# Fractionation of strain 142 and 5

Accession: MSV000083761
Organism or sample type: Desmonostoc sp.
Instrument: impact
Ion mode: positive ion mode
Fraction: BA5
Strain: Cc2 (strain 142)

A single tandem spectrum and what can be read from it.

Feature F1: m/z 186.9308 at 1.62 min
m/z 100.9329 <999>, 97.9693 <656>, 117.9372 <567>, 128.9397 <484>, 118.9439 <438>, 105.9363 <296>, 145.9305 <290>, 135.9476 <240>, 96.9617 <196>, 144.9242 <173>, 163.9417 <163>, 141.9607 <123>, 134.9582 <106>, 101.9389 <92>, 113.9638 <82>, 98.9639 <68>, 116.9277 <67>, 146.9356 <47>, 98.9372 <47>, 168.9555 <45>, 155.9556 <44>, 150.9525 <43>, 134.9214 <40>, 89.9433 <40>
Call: Reads as inorganic or metal-containing ion. Estimated probability 0.80.
